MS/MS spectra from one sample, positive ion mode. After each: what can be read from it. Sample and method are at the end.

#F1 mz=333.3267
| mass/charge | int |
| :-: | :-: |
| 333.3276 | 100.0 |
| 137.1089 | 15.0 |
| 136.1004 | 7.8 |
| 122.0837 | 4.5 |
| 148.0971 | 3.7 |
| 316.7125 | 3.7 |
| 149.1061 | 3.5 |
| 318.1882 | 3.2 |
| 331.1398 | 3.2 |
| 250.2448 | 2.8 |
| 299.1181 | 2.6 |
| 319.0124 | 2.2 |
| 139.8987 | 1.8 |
Best ion formula, uncertain: C22H41N2+. A better scan would help confirm this. (p = 0.77). Retention 753 s.
Peaks: 122.0837 C7H10N2+•; 136.1004 C8H12N2+•; 137.1089 C8H13N2+; 333.3276 C22H41N2+ precursor

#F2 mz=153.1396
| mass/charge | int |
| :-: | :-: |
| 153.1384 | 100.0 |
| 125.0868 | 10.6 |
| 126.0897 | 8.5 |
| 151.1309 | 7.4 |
Best ion formula, uncertain: C9H17N2+. A better scan would help confirm this. Retention 754 s.

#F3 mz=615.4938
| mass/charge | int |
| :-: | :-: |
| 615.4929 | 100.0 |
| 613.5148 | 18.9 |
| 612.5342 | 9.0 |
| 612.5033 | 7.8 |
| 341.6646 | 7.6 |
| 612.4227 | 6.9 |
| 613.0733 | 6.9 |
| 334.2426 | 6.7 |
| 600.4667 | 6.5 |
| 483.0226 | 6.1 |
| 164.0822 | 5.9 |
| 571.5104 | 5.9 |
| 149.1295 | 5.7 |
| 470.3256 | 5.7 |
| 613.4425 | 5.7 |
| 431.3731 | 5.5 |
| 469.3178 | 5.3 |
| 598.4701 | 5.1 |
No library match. No confident formula. Losses from the precursor: NH3 to 598.4701. Retention 754 s.

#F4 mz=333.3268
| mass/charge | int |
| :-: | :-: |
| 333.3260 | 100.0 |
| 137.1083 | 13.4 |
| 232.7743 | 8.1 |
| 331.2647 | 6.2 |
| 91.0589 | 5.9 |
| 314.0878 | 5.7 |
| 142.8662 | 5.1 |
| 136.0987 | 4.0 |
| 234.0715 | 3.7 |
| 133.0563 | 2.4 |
Best ion formula, uncertain: C22H41N2+. Retention 756 s.

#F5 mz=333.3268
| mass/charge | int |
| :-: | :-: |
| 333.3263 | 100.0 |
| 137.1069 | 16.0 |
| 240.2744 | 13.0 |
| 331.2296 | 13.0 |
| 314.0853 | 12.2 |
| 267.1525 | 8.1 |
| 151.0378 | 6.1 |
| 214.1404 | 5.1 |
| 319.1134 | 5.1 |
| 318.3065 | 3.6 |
Best ion formula, uncertain: C22H41N2+. A better scan would help confirm this. Retention 757 s.

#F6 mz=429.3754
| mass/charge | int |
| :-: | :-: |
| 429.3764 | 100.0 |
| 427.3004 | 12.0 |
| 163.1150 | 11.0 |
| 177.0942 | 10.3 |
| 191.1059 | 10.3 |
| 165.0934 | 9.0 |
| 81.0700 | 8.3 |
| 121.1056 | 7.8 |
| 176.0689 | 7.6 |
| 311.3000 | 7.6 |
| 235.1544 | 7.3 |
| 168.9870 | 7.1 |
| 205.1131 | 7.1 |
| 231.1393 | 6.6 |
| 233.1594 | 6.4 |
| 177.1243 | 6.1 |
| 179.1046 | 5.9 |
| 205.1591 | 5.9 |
The ion is C29H49O2+. A better scan would help confirm this. Retention 758 s.

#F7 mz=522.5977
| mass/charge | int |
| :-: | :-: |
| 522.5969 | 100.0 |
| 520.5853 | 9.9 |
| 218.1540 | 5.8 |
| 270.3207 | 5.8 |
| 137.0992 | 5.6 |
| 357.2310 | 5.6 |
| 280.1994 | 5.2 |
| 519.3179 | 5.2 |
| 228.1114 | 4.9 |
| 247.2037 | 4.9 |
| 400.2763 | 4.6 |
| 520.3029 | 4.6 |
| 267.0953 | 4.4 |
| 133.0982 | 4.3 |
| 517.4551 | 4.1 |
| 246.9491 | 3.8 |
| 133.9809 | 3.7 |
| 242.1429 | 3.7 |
The ion is C36H76N+. Retention 758 s.

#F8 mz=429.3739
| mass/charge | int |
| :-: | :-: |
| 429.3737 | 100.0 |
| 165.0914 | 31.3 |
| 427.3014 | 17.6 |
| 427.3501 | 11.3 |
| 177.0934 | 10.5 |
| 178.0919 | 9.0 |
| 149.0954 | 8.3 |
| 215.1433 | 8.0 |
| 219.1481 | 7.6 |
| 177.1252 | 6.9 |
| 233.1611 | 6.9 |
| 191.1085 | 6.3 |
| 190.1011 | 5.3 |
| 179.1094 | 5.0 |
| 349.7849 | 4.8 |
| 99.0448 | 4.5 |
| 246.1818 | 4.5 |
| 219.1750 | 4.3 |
Best ion formula, uncertain: C29H49O2+. Retention 759 s.

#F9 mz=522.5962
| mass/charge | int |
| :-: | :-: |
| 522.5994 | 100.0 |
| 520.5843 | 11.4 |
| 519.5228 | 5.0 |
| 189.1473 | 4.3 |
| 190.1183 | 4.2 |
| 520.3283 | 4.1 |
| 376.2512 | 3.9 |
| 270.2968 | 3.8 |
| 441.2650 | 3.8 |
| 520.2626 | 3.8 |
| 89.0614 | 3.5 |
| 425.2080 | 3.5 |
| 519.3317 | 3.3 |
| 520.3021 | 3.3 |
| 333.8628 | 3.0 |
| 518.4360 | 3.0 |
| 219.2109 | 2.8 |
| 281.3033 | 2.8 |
Best ion formula, uncertain: C36H76N+. Retention 760 s.

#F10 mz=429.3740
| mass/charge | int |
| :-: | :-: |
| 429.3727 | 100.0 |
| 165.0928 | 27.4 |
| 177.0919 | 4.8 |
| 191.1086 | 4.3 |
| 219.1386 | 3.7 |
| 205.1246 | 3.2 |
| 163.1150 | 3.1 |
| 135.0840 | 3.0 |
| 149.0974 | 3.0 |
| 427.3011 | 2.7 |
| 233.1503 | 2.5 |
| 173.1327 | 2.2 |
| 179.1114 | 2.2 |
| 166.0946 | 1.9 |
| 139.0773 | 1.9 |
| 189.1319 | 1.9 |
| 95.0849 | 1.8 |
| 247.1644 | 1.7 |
The ion is C29H49O2+. Retention 761 s.

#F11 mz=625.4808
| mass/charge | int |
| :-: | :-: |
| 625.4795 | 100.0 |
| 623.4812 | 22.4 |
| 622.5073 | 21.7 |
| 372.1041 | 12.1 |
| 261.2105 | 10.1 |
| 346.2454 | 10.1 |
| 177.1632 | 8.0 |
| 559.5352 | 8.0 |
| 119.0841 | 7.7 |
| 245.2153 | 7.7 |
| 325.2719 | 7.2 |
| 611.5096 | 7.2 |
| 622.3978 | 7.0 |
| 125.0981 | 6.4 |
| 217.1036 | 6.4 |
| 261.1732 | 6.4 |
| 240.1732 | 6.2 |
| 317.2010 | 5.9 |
Best ion formula, uncertain: C38H66NaO5+. Another ion of the same compound would help confirm this. Retention 764 s.

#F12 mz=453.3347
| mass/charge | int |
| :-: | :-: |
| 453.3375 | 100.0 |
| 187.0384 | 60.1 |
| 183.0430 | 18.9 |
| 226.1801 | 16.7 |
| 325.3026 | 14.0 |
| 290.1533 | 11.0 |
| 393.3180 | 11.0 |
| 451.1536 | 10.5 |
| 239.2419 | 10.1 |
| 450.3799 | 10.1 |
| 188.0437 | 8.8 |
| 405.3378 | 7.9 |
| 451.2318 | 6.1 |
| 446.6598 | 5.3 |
Best ion formula, uncertain: C30H45O3+. A better scan would help confirm this. Retention 764 s.

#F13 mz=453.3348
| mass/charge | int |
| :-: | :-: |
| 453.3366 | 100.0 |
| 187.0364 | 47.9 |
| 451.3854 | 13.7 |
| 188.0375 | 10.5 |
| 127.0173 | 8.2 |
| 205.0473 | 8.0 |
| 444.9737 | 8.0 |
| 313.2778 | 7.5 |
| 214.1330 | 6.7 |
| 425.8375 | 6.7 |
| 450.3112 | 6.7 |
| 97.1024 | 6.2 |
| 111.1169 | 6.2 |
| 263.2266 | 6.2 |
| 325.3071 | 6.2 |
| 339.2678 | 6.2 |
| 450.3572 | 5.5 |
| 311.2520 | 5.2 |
Best ion formula, uncertain: C30H45O3+. A better scan would help confirm this. Retention 766 s.

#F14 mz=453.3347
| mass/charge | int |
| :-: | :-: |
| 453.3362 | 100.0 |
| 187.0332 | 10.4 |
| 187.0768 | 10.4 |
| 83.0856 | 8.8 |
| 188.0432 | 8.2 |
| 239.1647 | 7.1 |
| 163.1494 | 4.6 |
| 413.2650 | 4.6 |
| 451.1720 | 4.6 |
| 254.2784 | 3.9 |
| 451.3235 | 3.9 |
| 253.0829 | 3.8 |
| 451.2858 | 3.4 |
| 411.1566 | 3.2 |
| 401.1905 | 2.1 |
Best ion formula, uncertain: C30H45O3+. A better scan would help confirm this. Retention 768 s.

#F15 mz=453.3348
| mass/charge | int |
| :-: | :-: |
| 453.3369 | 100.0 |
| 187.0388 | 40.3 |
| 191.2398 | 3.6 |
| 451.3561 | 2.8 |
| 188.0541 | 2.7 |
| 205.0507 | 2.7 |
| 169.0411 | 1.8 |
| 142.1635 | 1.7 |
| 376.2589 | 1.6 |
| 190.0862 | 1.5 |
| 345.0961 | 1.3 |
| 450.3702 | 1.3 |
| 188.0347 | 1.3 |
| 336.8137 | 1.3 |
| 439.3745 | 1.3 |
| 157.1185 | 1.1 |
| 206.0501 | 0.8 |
Best ion formula, uncertain: C30H45O3+. A better scan would help confirm this. (p = 0.75). Retention 770 s.
Peaks: 187.0388 C11H7O3+; 453.3369 C30H45O3+ precursor

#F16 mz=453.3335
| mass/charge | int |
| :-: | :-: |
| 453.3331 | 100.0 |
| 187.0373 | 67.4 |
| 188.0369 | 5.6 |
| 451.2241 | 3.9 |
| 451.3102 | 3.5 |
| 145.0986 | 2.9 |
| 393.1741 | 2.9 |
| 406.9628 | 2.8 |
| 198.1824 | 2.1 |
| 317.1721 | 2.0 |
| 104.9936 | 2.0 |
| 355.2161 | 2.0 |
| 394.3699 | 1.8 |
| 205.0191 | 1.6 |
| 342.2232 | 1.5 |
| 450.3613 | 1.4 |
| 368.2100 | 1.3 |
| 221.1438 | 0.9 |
Best ion formula, uncertain: C28H46NaO3+. Another ion of the same compound would help confirm this. (p = 0.73). Retention 773 s.
Peaks: 187.0373 C9H8NaO3+; 453.3331 C28H46NaO3+ precursor

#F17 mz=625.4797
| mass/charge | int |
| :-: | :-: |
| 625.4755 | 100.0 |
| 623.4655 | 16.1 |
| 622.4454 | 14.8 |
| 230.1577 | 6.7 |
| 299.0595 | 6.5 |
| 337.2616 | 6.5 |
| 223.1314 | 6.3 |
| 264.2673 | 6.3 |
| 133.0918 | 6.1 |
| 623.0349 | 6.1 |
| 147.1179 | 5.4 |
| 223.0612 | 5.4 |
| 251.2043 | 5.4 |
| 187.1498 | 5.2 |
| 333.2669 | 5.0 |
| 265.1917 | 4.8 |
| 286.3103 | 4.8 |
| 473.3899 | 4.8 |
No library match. No confident formula. By mass alone: 147.1179 C11H15+. Retention 774 s.

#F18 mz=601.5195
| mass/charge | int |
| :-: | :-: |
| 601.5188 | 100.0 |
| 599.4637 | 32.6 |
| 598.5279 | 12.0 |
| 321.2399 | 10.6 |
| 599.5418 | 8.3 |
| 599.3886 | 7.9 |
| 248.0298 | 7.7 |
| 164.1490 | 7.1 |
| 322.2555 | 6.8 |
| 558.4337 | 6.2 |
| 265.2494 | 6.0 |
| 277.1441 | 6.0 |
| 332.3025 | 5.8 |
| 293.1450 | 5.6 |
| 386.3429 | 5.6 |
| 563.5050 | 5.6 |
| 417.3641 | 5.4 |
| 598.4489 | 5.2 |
Best ion formula, uncertain: C39H69O4+. Retention 775 s.

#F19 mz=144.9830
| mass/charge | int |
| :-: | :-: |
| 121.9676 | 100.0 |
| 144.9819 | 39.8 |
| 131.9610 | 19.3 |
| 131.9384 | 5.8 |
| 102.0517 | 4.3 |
Best ion formula, uncertain: C5H2N2NaS+. A better scan would help confirm this. Some main peaks are unassigned, so the spectrum may be mixed. Retention 777 s.

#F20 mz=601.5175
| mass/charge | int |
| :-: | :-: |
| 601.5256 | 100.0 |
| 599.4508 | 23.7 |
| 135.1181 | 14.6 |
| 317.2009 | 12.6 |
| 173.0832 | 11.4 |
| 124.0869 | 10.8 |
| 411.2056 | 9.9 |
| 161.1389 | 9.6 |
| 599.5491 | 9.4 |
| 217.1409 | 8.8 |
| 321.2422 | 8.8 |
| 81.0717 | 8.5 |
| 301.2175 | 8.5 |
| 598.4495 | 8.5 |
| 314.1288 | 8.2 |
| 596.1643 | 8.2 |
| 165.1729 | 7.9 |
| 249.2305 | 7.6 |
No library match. No confident formula. By mass alone: 135.1181 C10H15+, 124.0869 C6H10N3+. Retention 778 s.

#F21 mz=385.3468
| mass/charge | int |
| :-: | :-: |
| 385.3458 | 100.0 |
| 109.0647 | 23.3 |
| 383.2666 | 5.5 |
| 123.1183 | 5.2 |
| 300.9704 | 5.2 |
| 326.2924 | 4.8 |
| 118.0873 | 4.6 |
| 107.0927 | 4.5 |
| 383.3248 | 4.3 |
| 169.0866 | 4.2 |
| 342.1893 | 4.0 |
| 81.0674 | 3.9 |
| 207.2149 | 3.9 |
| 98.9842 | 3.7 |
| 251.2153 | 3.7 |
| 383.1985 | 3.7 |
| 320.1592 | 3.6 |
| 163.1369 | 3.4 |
Best ion formula, uncertain: C27H45O+. Retention 780 s.

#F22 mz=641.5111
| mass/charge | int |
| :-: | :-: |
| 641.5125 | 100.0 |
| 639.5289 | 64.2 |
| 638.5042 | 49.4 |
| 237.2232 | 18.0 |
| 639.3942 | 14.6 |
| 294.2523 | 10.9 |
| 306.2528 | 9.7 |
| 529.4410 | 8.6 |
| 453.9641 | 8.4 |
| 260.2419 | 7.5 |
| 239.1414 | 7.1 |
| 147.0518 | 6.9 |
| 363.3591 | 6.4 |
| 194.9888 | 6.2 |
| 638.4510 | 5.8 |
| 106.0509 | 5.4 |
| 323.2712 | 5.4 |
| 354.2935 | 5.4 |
The ion is C36H69N2O7+. A better scan would help confirm this. Retention 780 s.

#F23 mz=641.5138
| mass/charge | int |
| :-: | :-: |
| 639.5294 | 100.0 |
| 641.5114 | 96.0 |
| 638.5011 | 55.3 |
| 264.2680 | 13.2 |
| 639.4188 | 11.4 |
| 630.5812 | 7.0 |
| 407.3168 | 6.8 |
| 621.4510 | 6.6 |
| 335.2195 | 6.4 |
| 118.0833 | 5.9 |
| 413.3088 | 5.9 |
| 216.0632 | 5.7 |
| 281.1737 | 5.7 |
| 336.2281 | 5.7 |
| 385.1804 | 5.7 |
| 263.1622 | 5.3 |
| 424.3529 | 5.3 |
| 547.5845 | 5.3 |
Best ion formula, uncertain: C36H69N2O7+. A better scan would help confirm this. Retention 787 s.

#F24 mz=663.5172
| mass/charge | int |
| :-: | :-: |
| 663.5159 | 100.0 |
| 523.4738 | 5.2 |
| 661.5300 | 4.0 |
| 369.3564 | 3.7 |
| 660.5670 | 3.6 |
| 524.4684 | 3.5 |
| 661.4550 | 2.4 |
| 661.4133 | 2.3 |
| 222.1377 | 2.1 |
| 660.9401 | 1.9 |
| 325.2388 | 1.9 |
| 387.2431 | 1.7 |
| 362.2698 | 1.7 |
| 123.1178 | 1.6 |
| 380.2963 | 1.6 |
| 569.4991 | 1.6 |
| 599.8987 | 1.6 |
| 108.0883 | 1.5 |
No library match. No confident formula. By mass alone: 123.1178 C9H15+. Retention 788 s.

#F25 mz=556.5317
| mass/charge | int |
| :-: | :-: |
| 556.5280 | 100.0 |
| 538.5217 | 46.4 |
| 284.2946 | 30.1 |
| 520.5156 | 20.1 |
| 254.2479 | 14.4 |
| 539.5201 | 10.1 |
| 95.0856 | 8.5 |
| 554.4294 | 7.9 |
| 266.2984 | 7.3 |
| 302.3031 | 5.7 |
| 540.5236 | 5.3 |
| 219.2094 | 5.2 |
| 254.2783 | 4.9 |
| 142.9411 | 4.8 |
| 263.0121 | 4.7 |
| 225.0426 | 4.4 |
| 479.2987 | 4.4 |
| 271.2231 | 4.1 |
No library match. No confident formula. Losses from the precursor: H2O to 538.5217. By mass alone: 95.0856 C7H11+. Retention 788 s.

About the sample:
Organism: Mus musculus
Acquired on: maXis
Study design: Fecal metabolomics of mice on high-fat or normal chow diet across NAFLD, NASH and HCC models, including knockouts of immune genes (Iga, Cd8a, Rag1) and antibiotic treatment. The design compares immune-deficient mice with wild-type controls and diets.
Strain: FVB
Material: feces
Antibiotics: none
Time: 5 months
Extract: ethanol-water (9:1)
Treatment: normal chow diet
Health: FVB none
Method: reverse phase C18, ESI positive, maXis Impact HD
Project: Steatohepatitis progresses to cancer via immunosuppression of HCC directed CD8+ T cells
